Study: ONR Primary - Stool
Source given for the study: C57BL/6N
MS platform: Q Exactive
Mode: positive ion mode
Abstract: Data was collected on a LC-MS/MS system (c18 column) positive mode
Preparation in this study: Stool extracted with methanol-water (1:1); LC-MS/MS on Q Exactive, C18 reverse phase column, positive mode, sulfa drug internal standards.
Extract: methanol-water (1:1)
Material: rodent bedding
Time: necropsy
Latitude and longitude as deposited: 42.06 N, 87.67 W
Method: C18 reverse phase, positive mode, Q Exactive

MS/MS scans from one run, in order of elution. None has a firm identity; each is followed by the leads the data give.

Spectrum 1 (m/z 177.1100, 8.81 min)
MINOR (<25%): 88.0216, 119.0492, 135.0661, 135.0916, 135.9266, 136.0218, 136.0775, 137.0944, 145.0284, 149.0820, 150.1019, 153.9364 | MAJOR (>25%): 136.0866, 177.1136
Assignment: Unknown.

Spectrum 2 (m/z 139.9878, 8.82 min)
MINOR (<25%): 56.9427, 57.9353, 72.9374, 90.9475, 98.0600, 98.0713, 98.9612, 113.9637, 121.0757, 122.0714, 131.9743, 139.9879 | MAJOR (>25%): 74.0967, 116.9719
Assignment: Reads as nickel adduct ion (NiC4H6N2+). Confidence 0.60.

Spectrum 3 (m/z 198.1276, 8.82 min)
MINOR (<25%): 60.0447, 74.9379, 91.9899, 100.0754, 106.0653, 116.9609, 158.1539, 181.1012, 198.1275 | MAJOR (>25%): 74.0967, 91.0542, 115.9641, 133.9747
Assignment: Composition C14H16N+; not identified further.

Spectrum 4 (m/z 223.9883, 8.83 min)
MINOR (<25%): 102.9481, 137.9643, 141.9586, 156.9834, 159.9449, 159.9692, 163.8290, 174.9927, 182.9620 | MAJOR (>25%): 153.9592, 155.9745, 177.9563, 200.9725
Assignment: Reads as inorganic or metal-containing ion. Confidence 0.80.

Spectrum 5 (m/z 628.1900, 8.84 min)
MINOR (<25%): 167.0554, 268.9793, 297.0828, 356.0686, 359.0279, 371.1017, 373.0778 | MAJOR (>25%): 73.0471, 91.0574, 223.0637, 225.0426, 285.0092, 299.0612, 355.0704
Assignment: Reads as siloxane background ion. Confidence 0.95.

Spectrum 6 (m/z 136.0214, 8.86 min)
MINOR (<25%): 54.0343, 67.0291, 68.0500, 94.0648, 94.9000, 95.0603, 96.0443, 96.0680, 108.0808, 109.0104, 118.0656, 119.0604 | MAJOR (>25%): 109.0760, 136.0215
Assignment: Tentative composition C7H6NS+. This scan alone may not settle the call.

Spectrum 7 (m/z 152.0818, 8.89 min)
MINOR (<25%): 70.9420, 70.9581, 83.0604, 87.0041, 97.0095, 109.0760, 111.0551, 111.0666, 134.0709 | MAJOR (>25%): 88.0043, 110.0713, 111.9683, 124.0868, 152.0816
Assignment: Tentative composition C7H10N3O+.

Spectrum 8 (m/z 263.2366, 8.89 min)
MINOR (<25%): 67.0545 [C5H7+], 93.0696 [C7H9+], 109.1007 [C8H13+], 119.0853 [C9H11+], 121.1013 [C9H13+], 123.1167 [C9H15+], 133.1010 [C10H13+], 135.1170 [C10H15+], 147.1165 [C11H15+], 161.1324 [C12H17+] | MAJOR (>25%): 81.0699 [C6H9+], 95.0854 [C7H11+], 245.2264 [C18H29+ (loss of H2O)], 263.2364 [C18H31O+ (precursor)]
Assignment: Composition C18H31O+; not identified further. Class: Fatty Acyls. Confidence 1.00.
